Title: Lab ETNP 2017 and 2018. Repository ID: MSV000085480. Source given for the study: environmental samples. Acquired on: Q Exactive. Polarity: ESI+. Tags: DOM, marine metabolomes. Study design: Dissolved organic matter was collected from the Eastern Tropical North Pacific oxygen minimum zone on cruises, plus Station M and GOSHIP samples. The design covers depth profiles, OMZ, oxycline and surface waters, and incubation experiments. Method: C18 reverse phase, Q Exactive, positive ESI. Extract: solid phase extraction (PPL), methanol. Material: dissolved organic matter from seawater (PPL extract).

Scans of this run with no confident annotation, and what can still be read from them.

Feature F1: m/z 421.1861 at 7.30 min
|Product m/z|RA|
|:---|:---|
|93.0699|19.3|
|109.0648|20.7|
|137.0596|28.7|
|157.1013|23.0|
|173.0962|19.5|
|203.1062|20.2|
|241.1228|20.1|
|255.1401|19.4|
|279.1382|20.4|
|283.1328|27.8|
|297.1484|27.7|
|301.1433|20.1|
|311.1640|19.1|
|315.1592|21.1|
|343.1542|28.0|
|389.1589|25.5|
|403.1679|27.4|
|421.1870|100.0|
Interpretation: Likely formula C22H28O8 ([M+H]+, ion C22H29O8+).
Peaks:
93.0699 C7H9+
109.0648 C7H9O+
137.0596 C8H9O2+
157.1013 C12H13+
173.0962 C12H13O+
203.1062 C13H15O2+
241.1228 C16H17O2+ (C6H12O6 lost)
279.1382 C19H19O2+ (C3H10O6 lost)
283.1328 C18H19O3+ (C4H10O5 lost)
297.1484 C19H21O3+ (C3H8O5 lost)
301.1433 C18H21O4+ (C4H8O4 lost)
311.1640 C20H23O3+ (C2H6O5 lost)
315.1592 C19H23O4+ (C3H6O4 lost)
343.1542 C20H23O5+ (C2H6O3 lost)
389.1589 C21H25O7+ (CH4O lost)
421.1870 C22H29O8+ (precursor)

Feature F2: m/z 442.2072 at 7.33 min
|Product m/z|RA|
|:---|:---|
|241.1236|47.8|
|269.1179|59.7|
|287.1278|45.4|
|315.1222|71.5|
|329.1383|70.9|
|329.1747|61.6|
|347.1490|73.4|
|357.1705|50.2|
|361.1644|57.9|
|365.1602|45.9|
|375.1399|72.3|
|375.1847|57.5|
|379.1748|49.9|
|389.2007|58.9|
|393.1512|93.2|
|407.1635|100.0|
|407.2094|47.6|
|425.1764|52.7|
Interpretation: Likely formula C21H28O9 ([M+NH4]+, ion C21H32NO9+). A better scan would help confirm this.
Peaks:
315.1222 C18H19O5+ (C3H13NO4 lost)
329.1383 C19H21O5+ (C2H11NO4 lost)
329.1747 C20H25O4+ (CH7NO5 lost)
347.1490 C19H23O6+ (C2H9NO3 lost)
361.1644 C20H25O6+ (CH7NO3 lost)
365.1602 C19H25O7+ (C2H7NO2 lost)
379.1748 C20H27O7+ (CH5NO2 lost)

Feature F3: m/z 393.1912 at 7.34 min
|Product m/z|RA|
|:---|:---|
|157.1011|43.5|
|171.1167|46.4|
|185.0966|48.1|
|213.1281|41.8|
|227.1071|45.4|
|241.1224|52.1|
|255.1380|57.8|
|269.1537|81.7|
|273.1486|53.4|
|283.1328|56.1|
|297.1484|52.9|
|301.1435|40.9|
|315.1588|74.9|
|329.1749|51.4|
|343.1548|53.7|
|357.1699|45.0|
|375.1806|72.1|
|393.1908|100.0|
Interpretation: Likely formula C21H28O7 ([M+H]+, ion C21H29O7+).
Peaks:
157.1011 C12H13+
171.1167 C13H15+
185.0966 C13H13O+
213.1281 C15H17O+ (C6H12O6 lost)
227.1071 C15H15O2+ (C6H14O5 lost)
241.1224 C16H17O2+ (C5H12O5 lost)
255.1380 C17H19O2+ (C4H10O5 lost)
269.1537 C18H21O2+ (C3H8O5 lost)
273.1486 C17H21O3+ (C4H8O4 lost)
283.1328 C18H19O3+ (C3H10O4 lost)
297.1484 C19H21O3+ (C2H8O4 lost)
301.1435 C18H21O4+ (C3H8O3 lost)
315.1588 C19H23O4+ (C2H6O3 lost)
329.1749 C20H25O4+ (CH2O2 + H2O lost)
343.1548 C20H23O5+ (CH6O2 lost)
357.1699 C21H25O5+ (2 H2O lost)
375.1806 C21H27O6+ (H2O lost)
393.1908 C21H29O7+ (precursor)

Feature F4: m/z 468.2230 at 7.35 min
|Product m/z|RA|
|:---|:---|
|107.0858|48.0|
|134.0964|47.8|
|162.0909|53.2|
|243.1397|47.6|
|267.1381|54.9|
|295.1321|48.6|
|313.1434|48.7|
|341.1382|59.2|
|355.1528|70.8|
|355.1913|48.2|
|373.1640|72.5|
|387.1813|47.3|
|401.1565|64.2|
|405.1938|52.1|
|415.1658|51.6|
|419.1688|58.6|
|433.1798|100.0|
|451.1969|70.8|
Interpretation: The ion is C23H34NO9+.
Peaks:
107.0858 C8H11+
162.0909 C10H12NO+
341.1382 C20H21O5+ (C3H13NO4 lost)
355.1528 C21H23O5+ (C2H11NO4 lost)
355.1913 C22H27O4+ (CH7NO5 lost)
373.1640 C21H25O6+ (C2H9NO3 lost)
387.1813 C22H27O6+ (CH7NO3 lost)
419.1688 C22H27O8+ (CH7NO lost)
451.1969 C23H31O9+ (NH3 lost)

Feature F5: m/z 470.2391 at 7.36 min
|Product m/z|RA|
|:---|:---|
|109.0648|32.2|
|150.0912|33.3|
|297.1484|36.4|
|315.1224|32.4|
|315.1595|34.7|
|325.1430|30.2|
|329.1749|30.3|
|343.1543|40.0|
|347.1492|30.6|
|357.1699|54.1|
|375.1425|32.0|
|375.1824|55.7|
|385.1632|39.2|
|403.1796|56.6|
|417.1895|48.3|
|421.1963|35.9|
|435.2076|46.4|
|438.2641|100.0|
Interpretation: The ion is C23H36NO9+.
Peaks:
109.0648 C7H9O+
150.0912 C9H12NO+
325.1430 C20H21O4+ (C3H15NO5 lost)
329.1749 C20H25O4+ (C3H11NO5 lost)
343.1543 C20H23O5+ (C3H13NO4 lost)
357.1699 C21H25O5+ (C2H11NO4 lost)
375.1425 C20H23O7+ (C3H13NO2 lost)
385.1632 C22H25O6+ (CH11NO3 lost)
417.1895 C23H29O7+ (2 H2O + NH3 lost)

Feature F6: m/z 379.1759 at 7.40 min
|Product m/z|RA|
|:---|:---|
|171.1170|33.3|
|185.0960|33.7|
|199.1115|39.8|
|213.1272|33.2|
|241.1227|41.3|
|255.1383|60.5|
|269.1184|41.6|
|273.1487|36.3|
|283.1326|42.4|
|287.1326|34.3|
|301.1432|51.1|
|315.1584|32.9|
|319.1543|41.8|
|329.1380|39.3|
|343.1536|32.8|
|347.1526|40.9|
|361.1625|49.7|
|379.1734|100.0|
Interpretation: Likely formula C20H26O7 ([M+H]+, ion C20H27O7+).
Peaks:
171.1170 C13H15+
185.0960 C13H13O+ (C7H14O6 lost)
199.1115 C14H15O+ (C6H12O6 lost)
213.1272 C15H17O+ (C5H10O6 lost)
241.1227 C16H17O2+ (C4H10O5 lost)
255.1383 C17H19O2+ (C3H8O5 lost)
269.1184 C17H17O3+ (C3H10O4 lost)
273.1487 C17H21O3+ (C3H6O4 lost)
283.1326 C18H19O3+ (C2H8O4 lost)
301.1432 C18H21O4+ (C2H6O3 lost)
315.1584 C19H23O4+ (CH2O2 + H2O lost)
319.1543 C18H23O5+ (C2H4O2 lost)
329.1380 C19H21O5+ (CH6O2 lost)
343.1536 C20H23O5+ (2 H2O lost)
379.1734 C20H27O7+ (precursor)

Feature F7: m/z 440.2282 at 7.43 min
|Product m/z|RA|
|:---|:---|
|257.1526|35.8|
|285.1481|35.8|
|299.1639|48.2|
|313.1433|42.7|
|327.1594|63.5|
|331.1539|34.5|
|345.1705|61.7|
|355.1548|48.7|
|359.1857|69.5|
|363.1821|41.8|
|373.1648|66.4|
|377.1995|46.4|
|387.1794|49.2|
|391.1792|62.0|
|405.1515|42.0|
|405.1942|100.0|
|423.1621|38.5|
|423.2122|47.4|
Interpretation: Likely formula C22H30O8 ([M+NH4]+, ion C22H34NO8+).
Peaks:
257.1526 C17H21O2+ (C5H13NO6 lost)
299.1639 C19H23O3+ (C3H11NO5 lost)
313.1433 C19H21O4+ (C3H13NO4 lost)
327.1594 C20H23O4+ (C2H11NO4 lost)
331.1539 C19H23O5+ (C3H11NO3 lost)
345.1705 C20H25O5+ (C2H9NO3 lost)
355.1548 C21H23O5+ (CH11NO3 lost)
359.1857 C21H27O5+ (CH7NO3 lost)
363.1821 C20H27O6+ (C2H7NO2 lost)
373.1648 C21H25O6+ (CH9NO2 lost)
387.1794 C22H27O6+ (2 H2O + NH3 lost)

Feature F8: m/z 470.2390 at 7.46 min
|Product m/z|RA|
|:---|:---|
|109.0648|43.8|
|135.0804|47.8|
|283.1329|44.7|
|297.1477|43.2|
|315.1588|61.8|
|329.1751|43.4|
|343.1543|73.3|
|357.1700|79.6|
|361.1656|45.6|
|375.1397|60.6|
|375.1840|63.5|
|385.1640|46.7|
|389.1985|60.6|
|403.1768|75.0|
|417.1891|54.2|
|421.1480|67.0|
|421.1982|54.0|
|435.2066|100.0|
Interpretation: Likely formula C23H32O9 ([M+NH4]+, ion C23H36NO9+).
Peaks:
109.0648 C7H9O+
135.0804 C9H11O+
329.1751 C20H25O4+ (C3H11NO5 lost)
343.1543 C20H23O5+ (C3H13NO4 lost)
357.1700 C21H25O5+ (C2H11NO4 lost)
361.1656 C20H25O6+ (C3H11NO3 lost)
385.1640 C22H25O6+ (CH11NO3 lost)
403.1768 C22H27O7+ (CH9NO2 lost)
417.1891 C23H29O7+ (2 H2O + NH3 lost)

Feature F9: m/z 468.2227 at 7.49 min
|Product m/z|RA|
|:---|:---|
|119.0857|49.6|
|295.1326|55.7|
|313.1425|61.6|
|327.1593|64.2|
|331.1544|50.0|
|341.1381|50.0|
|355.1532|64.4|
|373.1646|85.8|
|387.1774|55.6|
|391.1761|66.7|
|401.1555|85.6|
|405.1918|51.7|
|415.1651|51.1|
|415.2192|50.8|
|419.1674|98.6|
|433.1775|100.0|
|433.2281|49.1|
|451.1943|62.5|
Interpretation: The ion is C23H34NO9+.
Peaks:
119.0857 C9H11+
327.1593 C20H23O4+ (C3H11NO5 lost)
331.1544 C19H23O5+ (C4H11NO4 lost)
341.1381 C20H21O5+ (C3H13NO4 lost)
355.1532 C21H23O5+ (C2H11NO4 lost)
373.1646 C21H25O6+ (C2H9NO3 lost)
391.1761 C21H27O7+ (C2H7NO2 lost)
405.1918 C22H29O7+ (CH5NO2 lost)
415.2192 C20H33NO8+•
451.1943 C23H31O9+ (NH3 lost)

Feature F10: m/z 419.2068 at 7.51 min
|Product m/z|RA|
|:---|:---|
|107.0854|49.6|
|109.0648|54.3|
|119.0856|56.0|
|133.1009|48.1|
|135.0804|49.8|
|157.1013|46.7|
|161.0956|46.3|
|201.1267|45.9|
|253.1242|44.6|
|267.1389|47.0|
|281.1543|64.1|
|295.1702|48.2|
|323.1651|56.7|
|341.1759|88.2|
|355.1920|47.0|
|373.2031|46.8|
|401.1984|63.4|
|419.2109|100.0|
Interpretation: Tentative composition C23H31O7+.
Peaks:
107.0854 C8H11+
109.0648 C7H9O+
119.0856 C9H11+
133.1009 C10H13+
135.0804 C9H11O+
157.1013 C12H13+
161.0956 C11H13O+
201.1267 C14H17O+
267.1389 C18H19O2+ (C5H12O5 lost)
281.1543 C19H21O2+ (C4H10O5 lost)
295.1702 C20H23O2+ (C3H8O5 lost)
323.1651 C21H23O3+ (C2H8O4 lost)
341.1759 C21H25O4+ (C2H6O3 lost)
355.1920 C22H27O4+ (CH2O2 + H2O lost)
419.2109 C23H31O7+ (precursor)

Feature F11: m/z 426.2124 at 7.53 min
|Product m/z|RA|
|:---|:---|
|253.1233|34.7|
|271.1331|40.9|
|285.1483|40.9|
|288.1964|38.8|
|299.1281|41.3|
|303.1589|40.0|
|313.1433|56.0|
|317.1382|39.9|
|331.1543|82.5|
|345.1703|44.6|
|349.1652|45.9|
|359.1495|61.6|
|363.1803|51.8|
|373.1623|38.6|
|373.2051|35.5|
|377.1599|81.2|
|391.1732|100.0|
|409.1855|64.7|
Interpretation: The ion is C21H32NO8+.
Peaks:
285.1483 C18H21O3+ (C3H11NO5 lost)
288.1964 C18H26NO2+ (C3H6O6 lost)
299.1281 C18H19O4+ (C3H13NO4 lost)
303.1589 C18H23O4+ (C3H9NO4 lost)
313.1433 C19H21O4+ (C2H11NO4 lost)
317.1382 C18H21O5+ (C3H11NO3 lost)
331.1543 C19H23O5+ (C2H9NO3 lost)
345.1703 C20H25O5+ (CH7NO3 lost)
349.1652 C19H25O6+ (C2H7NO2 lost)
359.1495 C20H23O6+ (CH9NO2 lost)
363.1803 C20H27O6+ (CH5NO2 lost)
377.1599 C20H25O7+ (CH7NO lost)
409.1855 C21H29O8+ (NH3 lost)

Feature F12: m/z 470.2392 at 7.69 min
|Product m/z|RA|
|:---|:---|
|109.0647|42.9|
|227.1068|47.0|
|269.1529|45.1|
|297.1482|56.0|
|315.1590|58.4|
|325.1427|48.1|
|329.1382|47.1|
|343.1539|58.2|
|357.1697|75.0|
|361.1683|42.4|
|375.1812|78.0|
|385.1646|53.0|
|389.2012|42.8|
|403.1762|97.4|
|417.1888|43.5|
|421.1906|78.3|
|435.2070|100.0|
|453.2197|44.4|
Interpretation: Likely formula C23H32O9 ([M+NH4]+, ion C23H36NO9+).
Peaks:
109.0647 C7H9O+
227.1068 C15H15O2+
325.1427 C20H21O4+ (C3H15NO5 lost)
343.1539 C20H23O5+ (C3H13NO4 lost)
357.1697 C21H25O5+ (C2H11NO4 lost)
375.1812 C21H27O6+ (C2H9NO3 lost)
385.1646 C22H25O6+ (CH11NO3 lost)
403.1762 C22H27O7+ (CH9NO2 lost)
417.1888 C23H29O7+ (2 H2O + NH3 lost)

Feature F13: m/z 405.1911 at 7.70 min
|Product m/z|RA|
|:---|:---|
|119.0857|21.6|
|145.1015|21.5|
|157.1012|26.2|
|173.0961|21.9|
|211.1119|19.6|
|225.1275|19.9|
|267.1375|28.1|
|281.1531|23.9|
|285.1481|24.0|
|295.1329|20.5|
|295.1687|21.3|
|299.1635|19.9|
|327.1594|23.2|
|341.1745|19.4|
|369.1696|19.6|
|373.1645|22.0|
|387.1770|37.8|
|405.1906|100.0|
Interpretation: Likely formula C22H28O7 ([M+H]+, ion C22H29O7+).
Peaks:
119.0857 C9H11+
145.1015 C11H13+
157.1012 C12H13+
173.0961 C12H13O+
211.1119 C15H15O+ (C7H14O6 lost)
225.1275 C16H17O+ (C6H12O6 lost)
267.1375 C18H19O2+ (C4H10O5 lost)
281.1531 C19H21O2+ (C3H8O5 lost)
285.1481 C18H21O3+ (C4H8O4 lost)
295.1329 C19H19O3+ (C3H10O4 lost)
295.1687 C20H23O2+ (C2H6O5 lost)
299.1635 C19H23O3+ (C3H6O4 lost)
327.1594 C20H23O4+ (C2H6O3 lost)
341.1745 C21H25O4+ (CH2O2 + H2O lost)
369.1696 C22H25O5+ (2 H2O lost)
373.1645 C21H25O6+ (CH4O lost)
405.1906 C22H29O7+ (precursor)

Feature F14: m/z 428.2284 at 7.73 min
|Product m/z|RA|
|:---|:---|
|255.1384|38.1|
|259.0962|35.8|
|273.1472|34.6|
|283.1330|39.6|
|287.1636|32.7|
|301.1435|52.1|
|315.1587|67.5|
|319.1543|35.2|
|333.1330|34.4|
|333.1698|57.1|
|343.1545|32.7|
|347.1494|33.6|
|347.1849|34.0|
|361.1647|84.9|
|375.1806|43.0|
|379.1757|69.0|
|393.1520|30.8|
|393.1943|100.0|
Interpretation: Likely formula C21H30O8 ([M+NH4]+, ion C21H34NO8+).
Peaks:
283.1330 C18H19O3+ (C3H15NO5 lost)
287.1636 C18H23O3+ (C3H11NO5 lost)
301.1435 C18H21O4+ (C3H13NO4 lost)
315.1587 C19H23O4+ (C2H11NO4 lost)
319.1543 C18H23O5+ (C3H11NO3 lost)
333.1330 C18H21O6+ (C3H13NO2 lost)
333.1698 C19H25O5+ (C2H9NO3 lost)
343.1545 C20H23O5+ (CH11NO3 lost)
347.1494 C19H23O6+ (C2H11NO2 lost)
347.1849 C20H27O5+ (CH7NO3 lost)
361.1647 C20H25O6+ (CH9NO2 lost)
375.1806 C21H27O6+ (2 H2O + NH3 lost)
379.1757 C20H27O7+ (CH7NO lost)

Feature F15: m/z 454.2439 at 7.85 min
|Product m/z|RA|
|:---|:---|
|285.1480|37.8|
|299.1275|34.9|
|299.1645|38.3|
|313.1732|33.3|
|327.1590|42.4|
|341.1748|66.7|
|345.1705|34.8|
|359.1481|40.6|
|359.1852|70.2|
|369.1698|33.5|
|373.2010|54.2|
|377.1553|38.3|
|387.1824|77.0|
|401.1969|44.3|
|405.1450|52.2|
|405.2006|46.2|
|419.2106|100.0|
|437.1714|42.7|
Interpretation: The ion is C23H36NO8+.
Peaks:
327.1590 C20H23O4+ (C3H13NO4 lost)
341.1748 C21H25O4+ (C2H11NO4 lost)
345.1705 C20H25O5+ (C3H11NO3 lost)
359.1481 C20H23O6+ (C3H13NO2 lost)
359.1852 C21H27O5+ (C2H9NO3 lost)
369.1698 C22H25O5+ (CH11NO3 lost)
373.2010 C22H29O5+ (CH7NO3 lost)
401.1969 C23H29O6+ (2 H2O + NH3 lost)

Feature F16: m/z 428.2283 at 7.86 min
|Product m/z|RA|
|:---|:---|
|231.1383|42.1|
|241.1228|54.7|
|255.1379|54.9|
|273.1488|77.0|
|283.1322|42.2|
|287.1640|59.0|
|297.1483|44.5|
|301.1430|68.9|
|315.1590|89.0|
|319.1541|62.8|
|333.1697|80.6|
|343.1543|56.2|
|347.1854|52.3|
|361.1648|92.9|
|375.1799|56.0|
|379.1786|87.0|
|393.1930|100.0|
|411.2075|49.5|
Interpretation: Likely formula C21H30O8 ([M+NH4]+, ion C21H34NO8+).
Peaks:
231.1383 C15H19O2+ (C6H15NO6 lost)
283.1322 C18H19O3+ (C3H15NO5 lost)
287.1640 C18H23O3+ (C3H11NO5 lost)
297.1483 C19H21O3+ (C2H13NO5 lost)
301.1430 C18H21O4+ (C3H13NO4 lost)
315.1590 C19H23O4+ (C2H11NO4 lost)
319.1541 C18H23O5+ (C3H11NO3 lost)
333.1697 C19H25O5+ (C2H9NO3 lost)
343.1543 C20H23O5+ (CH11NO3 lost)
347.1854 C20H27O5+ (CH7NO3 lost)
361.1648 C20H25O6+ (CH9NO2 lost)
375.1799 C21H27O6+ (2 H2O + NH3 lost)

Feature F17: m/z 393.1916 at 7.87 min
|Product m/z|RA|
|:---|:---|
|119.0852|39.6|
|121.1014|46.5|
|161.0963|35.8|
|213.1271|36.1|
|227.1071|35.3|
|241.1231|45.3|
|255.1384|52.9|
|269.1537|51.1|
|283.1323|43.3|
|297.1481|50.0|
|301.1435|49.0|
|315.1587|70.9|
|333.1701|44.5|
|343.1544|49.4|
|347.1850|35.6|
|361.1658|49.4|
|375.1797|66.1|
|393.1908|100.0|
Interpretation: Likely formula C21H28O7 ([M+H]+, ion C21H29O7+).
Peaks:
119.0852 C9H11+
121.1014 C9H13+
161.0963 C11H13O+
213.1271 C15H17O+ (C6H12O6 lost)
227.1071 C15H15O2+ (C6H14O5 lost)
241.1231 C16H17O2+ (C5H12O5 lost)
255.1384 C17H19O2+ (C4H10O5 lost)
269.1537 C18H21O2+ (C3H8O5 lost)
283.1323 C18H19O3+ (C3H10O4 lost)
297.1481 C19H21O3+ (C2H8O4 lost)
301.1435 C18H21O4+ (C3H8O3 lost)
315.1587 C19H23O4+ (C2H6O3 lost)
333.1701 C19H25O5+ (C2H4O2 lost)
343.1544 C20H23O5+ (CH6O2 lost)
347.1850 C20H27O5+ (CH2O2 lost)
361.1658 C20H25O6+ (CH4O lost)
375.1797 C21H27O6+ (H2O lost)
393.1908 C21H29O7+ (precursor)

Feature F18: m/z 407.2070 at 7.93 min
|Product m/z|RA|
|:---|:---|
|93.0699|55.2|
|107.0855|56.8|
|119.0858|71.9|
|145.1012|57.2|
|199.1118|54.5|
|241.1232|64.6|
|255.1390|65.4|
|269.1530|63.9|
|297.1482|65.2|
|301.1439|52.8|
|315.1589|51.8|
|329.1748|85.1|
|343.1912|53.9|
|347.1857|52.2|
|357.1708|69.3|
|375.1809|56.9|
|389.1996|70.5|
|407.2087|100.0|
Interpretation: Likely formula C22H30O7 ([M+H]+, ion C22H31O7+).
Peaks:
93.0699 C7H9+
107.0855 C8H11+
119.0858 C9H11+
145.1012 C11H13+
199.1118 C14H15O+
241.1232 C16H17O2+ (C6H14O5 lost)
255.1390 C17H19O2+ (C5H12O5 lost)
269.1530 C18H21O2+ (C4H10O5 lost)
297.1482 C19H21O3+ (C3H10O4 lost)
301.1439 C18H21O4+ (C4H10O3 lost)
315.1589 C19H23O4+ (C3H8O3 lost)
329.1748 C20H25O4+ (C2H6O3 lost)
343.1912 C21H27O4+ (CH2O2 + H2O lost)
347.1857 C20H27O5+ (C2H4O2 lost)
357.1708 C21H25O5+ (CH6O2 lost)
375.1809 C21H27O6+ (CH4O lost)
407.2087 C22H31O7+ (precursor)

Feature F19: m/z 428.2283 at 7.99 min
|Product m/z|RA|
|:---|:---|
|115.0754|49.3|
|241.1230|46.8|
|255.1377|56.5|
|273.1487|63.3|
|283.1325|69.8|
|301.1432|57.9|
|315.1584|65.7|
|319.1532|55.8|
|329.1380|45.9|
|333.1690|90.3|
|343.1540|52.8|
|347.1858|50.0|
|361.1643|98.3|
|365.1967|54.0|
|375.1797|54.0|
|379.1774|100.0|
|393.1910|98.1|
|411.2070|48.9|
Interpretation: Likely formula C21H30O8 ([M+NH4]+, ion C21H34NO8+).
Peaks:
115.0754 C6H11O2+
283.1325 C18H19O3+ (C3H15NO5 lost)
301.1432 C18H21O4+ (C3H13NO4 lost)
315.1584 C19H23O4+ (C2H11NO4 lost)
319.1532 C18H23O5+ (C3H11NO3 lost)
329.1380 C19H21O5+ (C2H13NO3 lost)
333.1690 C19H25O5+ (C2H9NO3 lost)
343.1540 C20H23O5+ (CH11NO3 lost)
347.1858 C20H27O5+ (CH7NO3 lost)
361.1643 C20H25O6+ (CH9NO2 lost)
365.1967 C20H29O6+ (CH5NO2 lost)
375.1797 C21H27O6+ (2 H2O + NH3 lost)
393.1910 C21H29O7+ (H2O + NH3 lost)

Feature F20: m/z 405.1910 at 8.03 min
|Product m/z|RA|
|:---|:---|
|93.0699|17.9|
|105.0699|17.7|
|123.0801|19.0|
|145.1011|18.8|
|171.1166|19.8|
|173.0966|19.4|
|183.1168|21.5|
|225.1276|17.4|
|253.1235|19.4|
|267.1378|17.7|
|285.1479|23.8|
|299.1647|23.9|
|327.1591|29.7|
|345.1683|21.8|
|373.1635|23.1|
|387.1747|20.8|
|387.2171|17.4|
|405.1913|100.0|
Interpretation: Likely formula C22H28O7 ([M+H]+, ion C22H29O7+).
Peaks:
93.0699 C7H9+
105.0699 C8H9+
123.0801 C8H11O+
145.1011 C11H13+
171.1166 C13H15+
173.0966 C12H13O+
183.1168 C14H15+
225.1276 C16H17O+ (C6H12O6 lost)
253.1235 C17H17O2+ (C5H12O5 lost)
267.1378 C18H19O2+ (C4H10O5 lost)
285.1479 C18H21O3+ (C4H8O4 lost)
299.1647 C19H23O3+ (C3H6O4 lost)
327.1591 C20H23O4+ (C2H6O3 lost)
345.1683 C20H25O5+ (C2H4O2 lost)
373.1635 C21H25O6+ (CH4O lost)
405.1913 C22H29O7+ (precursor)

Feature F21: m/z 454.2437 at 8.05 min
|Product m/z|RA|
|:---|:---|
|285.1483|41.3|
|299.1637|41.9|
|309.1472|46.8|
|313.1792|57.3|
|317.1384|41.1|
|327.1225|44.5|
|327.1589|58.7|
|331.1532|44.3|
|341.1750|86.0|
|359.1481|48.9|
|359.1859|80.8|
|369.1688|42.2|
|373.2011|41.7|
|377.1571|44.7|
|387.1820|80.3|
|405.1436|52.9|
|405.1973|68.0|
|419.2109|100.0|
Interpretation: Likely formula C23H32O8 ([M+NH4]+, ion C23H36NO8+).
Peaks:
309.1472 C20H21O3+ (C3H15NO5 lost)
313.1792 C20H25O3+ (C3H11NO5 lost)
327.1589 C20H23O4+ (C3H13NO4 lost)
341.1750 C21H25O4+ (C2H11NO4 lost)
359.1481 C20H23O6+ (C3H13NO2 lost)
359.1859 C21H27O5+ (C2H9NO3 lost)
369.1688 C22H25O5+ (CH11NO3 lost)
373.2011 C22H29O5+ (CH7NO3 lost)
387.1820 C22H27O6+ (CH9NO2 lost)

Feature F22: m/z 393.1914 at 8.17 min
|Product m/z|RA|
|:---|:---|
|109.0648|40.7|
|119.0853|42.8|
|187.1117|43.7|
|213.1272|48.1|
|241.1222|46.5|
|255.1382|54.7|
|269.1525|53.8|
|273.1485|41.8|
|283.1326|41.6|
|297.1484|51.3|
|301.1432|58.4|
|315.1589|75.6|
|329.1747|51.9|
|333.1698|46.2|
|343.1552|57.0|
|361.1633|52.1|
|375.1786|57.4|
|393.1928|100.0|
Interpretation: Likely formula C21H28O7 ([M+H]+, ion C21H29O7+).
Peaks:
109.0648 C7H9O+
119.0853 C9H11+
187.1117 C13H15O+
213.1272 C15H17O+ (C6H12O6 lost)
241.1222 C16H17O2+ (C5H12O5 lost)
255.1382 C17H19O2+ (C4H10O5 lost)
269.1525 C18H21O2+ (C3H8O5 lost)
273.1485 C17H21O3+ (C4H8O4 lost)
283.1326 C18H19O3+ (C3H10O4 lost)
297.1484 C19H21O3+ (C2H8O4 lost)
301.1432 C18H21O4+ (C3H8O3 lost)
315.1589 C19H23O4+ (C2H6O3 lost)
329.1747 C20H25O4+ (CH2O2 + H2O lost)
333.1698 C19H25O5+ (C2H4O2 lost)
343.1552 C20H23O5+ (CH6O2 lost)
361.1633 C20H25O6+ (CH4O lost)
375.1786 C21H27O6+ (H2O lost)
393.1928 C21H29O7+ (precursor)

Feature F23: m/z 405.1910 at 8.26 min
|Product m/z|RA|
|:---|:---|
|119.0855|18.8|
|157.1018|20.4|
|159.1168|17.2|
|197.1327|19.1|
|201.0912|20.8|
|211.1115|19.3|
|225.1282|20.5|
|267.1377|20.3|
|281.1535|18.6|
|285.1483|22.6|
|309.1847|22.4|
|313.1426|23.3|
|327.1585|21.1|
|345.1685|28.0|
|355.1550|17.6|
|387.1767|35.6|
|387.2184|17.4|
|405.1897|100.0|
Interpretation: Likely formula C22H28O7 ([M+H]+, ion C22H29O7+).
Peaks:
119.0855 C9H11+
157.1018 C12H13+
159.1168 C12H15+
197.1327 C15H17+
201.0912 C13H13O2+
211.1115 C15H15O+ (C7H14O6 lost)
225.1282 C16H17O+ (C6H12O6 lost)
267.1377 C18H19O2+ (C4H10O5 lost)
281.1535 C19H21O2+ (C3H8O5 lost)
285.1483 C18H21O3+ (C4H8O4 lost)
309.1847 C21H25O2+ (CH4O5 lost)
313.1426 C19H21O4+ (C3H8O3 lost)
327.1585 C20H23O4+ (C2H6O3 lost)
345.1685 C20H25O5+ (C2H4O2 lost)
355.1550 C21H23O5+ (CH6O2 lost)
405.1897 C22H29O7+ (precursor)

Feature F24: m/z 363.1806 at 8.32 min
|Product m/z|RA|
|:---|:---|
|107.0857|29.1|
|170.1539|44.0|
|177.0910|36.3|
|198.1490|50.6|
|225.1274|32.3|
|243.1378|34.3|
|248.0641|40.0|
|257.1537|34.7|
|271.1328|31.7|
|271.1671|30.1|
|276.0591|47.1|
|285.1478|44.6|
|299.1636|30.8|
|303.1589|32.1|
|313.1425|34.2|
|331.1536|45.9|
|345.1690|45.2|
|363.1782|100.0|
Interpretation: Likely formula C20H26O6 ([M+H]+, ion C20H27O6+).
Peaks:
107.0857 C8H11+
177.0910 C11H13O2+ (C9H14O4 lost)
225.1274 C16H17O+ (C4H10O5 lost)
243.1378 C16H19O2+ (C4H8O4 lost)
257.1537 C17H21O2+ (C3H6O4 lost)
271.1328 C17H19O3+ (C3H8O3 lost)
285.1478 C18H21O3+ (C2H6O3 lost)
299.1636 C19H23O3+ (CH2O2 + H2O lost)
303.1589 C18H23O4+ (C2H4O2 lost)
313.1425 C19H21O4+ (CH6O2 lost)
331.1536 C19H23O5+ (CH4O lost)
345.1690 C20H25O5+ (H2O lost)
363.1782 C20H27O6+ (precursor)

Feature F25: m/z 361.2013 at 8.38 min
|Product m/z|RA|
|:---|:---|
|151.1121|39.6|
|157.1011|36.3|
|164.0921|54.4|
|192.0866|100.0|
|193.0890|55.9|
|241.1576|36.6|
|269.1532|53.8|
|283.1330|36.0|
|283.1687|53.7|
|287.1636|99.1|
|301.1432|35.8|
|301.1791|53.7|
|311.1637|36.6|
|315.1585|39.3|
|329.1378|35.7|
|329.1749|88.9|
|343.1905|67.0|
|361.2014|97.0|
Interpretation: Tentative composition C21H29O5+.
Peaks:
151.1121 C10H15O+
157.1011 C12H13+
241.1576 C17H21O+ (C4H8O4 lost)
269.1532 C18H21O2+ (C3H8O3 lost)
283.1330 C18H19O3+ (C3H10O2 lost)
283.1687 C19H23O2+ (C2H6O3 lost)
287.1636 C18H23O3+ (C3H6O2 lost)
301.1432 C18H21O4+ (C3H8O lost)
301.1791 C19H25O3+ (C2H4O2 lost)
311.1637 C20H23O3+ (CH6O2 lost)
315.1585 C19H23O4+ (C2H6O lost)
329.1749 C20H25O4+ (CH4O lost)
343.1905 C21H27O4+ (H2O lost)
361.2014 C21H29O5+ (precursor)
